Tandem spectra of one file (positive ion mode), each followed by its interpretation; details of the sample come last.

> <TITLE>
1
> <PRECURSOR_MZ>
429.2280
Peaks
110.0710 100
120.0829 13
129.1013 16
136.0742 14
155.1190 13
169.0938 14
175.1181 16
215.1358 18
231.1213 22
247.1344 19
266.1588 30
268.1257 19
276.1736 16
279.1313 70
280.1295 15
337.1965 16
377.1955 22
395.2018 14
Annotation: Low-mass fragments fit 155.1190 C8H15N2O+, 110.0710 C5H8N3+. Commonly read as 110.0710 (histidine immonium), though other structures fit. No confident formula. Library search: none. Retention 135 s.

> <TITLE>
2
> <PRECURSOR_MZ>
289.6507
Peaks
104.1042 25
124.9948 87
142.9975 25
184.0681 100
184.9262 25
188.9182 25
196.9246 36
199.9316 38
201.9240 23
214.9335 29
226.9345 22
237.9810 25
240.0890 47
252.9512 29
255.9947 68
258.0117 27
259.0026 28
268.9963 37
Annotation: No confident formula. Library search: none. Retention 373 s.

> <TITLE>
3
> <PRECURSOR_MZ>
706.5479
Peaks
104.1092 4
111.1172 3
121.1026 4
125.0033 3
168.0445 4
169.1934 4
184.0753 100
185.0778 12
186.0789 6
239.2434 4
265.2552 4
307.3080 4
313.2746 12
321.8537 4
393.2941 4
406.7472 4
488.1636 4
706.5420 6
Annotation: Ion formula probably C37H77N3O7P+. Estimated probability 0.61. Retention 711 s.
Peak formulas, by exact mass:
184.0753: C12H10NO+
313.2746: C19H37O3+

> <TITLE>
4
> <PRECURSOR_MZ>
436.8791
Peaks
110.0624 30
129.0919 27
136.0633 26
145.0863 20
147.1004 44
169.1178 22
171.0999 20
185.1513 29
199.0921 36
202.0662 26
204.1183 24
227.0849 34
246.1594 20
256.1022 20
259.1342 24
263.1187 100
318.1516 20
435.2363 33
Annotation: Low-mass fragments fit 129.0919 C7H13O2+. No confident formula. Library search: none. Retention 147 s.

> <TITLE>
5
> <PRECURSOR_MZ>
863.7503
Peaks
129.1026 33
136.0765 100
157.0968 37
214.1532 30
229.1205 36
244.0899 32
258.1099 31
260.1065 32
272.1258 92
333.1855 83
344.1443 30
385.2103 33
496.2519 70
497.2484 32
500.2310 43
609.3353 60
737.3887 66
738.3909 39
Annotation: Low-mass fragments fit 136.0765 C8H10NO+. Commonly read as 136.0765 (tyrosine immonium), though other structures fit. No confident formula. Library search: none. Retention 230 s.

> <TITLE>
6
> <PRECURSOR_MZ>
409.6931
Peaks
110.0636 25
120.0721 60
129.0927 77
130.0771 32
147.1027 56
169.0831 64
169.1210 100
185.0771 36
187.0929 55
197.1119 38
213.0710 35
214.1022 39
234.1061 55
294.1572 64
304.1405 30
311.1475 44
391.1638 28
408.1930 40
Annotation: Low-mass fragments fit 147.1027 C7H15O3+. No confident formula. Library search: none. Retention 148 s.

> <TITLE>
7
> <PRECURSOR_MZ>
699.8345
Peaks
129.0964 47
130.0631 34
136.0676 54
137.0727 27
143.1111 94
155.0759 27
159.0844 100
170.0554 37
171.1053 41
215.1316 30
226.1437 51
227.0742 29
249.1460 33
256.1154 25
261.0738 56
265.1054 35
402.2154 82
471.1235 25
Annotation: Low-mass fragments fit 170.0554 C6H8N3O3+. No confident formula. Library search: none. Retention 184 s.

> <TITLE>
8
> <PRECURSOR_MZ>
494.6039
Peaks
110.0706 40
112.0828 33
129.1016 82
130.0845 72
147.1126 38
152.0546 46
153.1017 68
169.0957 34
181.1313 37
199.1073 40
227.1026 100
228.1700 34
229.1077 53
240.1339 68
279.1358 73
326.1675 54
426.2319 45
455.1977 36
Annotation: Low-mass fragments fit 147.1126 C6H15N2O2+. No confident formula. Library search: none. Retention 137 s.

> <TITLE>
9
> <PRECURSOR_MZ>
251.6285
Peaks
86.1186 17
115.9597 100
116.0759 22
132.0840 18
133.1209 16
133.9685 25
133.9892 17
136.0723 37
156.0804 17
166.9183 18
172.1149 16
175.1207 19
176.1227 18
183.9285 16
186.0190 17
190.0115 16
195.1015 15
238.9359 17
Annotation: No confident formula. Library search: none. Retention 114 s.

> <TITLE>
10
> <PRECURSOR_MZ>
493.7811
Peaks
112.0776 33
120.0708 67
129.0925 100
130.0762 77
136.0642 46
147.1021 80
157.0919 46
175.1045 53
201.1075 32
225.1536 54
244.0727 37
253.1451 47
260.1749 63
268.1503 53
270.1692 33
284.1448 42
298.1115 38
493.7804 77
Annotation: No confident formula. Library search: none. Retention 147 s.

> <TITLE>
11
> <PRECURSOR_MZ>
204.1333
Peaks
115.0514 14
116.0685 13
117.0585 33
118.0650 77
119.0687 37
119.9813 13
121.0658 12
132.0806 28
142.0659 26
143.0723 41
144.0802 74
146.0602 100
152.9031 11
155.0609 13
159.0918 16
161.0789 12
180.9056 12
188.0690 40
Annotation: No confident formula. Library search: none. Retention 51 s.

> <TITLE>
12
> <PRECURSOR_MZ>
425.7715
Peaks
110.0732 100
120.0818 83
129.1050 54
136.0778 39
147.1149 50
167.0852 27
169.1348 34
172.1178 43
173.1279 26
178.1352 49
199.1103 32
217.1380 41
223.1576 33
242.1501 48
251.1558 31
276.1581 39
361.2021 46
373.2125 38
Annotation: Low-mass fragments fit 169.1348 C9H17N2O+, 120.0818 C8H10N+. Commonly read as 120.0818 (phenylalanine immonium), though other structures fit. No confident formula. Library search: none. Retention 151 s.

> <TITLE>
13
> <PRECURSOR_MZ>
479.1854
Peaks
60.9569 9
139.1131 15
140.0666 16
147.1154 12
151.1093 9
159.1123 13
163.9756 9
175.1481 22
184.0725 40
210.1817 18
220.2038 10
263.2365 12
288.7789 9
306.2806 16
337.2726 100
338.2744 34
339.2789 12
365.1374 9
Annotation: Low-mass fragments fit 139.1131 C9H15O+. No confident formula. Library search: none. Retention 333 s.

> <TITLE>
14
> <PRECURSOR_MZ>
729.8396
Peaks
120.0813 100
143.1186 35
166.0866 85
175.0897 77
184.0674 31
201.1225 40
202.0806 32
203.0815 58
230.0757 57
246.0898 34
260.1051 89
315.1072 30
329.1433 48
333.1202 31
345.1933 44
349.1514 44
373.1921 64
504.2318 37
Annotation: Low-mass fragments fit 143.1186 C7H15N2O+, 120.0813 C8H10N+. Commonly read as 120.0813 (phenylalanine immonium), though other structures fit. No confident formula. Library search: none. Retention 201 s.

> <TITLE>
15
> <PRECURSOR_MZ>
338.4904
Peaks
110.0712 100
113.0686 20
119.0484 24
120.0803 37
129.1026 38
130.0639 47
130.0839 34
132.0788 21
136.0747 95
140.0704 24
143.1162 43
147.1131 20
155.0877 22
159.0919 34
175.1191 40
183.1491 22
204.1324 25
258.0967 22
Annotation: Low-mass fragments fit 110.0712 C5H8N3+. Commonly read as 110.0712 (histidine immonium), though other structures fit. No confident formula. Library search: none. Retention 134 s.

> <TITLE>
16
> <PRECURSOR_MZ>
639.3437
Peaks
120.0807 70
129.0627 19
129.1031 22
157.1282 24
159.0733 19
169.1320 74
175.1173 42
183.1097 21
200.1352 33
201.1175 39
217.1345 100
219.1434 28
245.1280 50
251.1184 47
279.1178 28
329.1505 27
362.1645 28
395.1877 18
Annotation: Low-mass fragments fit 129.1031 C6H13N2O+, 120.0807 C8H10N+. Commonly read as 120.0807 (phenylalanine immonium), though other structures fit. No confident formula. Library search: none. Retention 170 s.

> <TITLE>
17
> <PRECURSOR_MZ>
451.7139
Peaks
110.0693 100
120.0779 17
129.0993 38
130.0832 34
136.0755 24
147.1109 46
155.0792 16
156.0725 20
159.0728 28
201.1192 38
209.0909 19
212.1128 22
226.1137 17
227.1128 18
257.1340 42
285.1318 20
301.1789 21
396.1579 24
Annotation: No confident formula. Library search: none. Retention 139 s.

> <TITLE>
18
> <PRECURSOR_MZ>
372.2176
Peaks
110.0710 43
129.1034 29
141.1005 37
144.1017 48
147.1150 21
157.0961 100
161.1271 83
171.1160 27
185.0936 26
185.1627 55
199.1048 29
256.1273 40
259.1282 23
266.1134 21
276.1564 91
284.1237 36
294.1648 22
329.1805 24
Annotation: Low-mass fragments fit 129.1034 C6H13N2O+, 110.0710 C5H8N3+. Commonly read as 110.0710 (histidine immonium), though other structures fit. No confident formula. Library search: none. Retention 133 s.

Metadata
Species: Homo sapiens
Instrument: maXis
Method: organic extract, maXis
Material: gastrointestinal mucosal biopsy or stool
Dataset: Human dataset
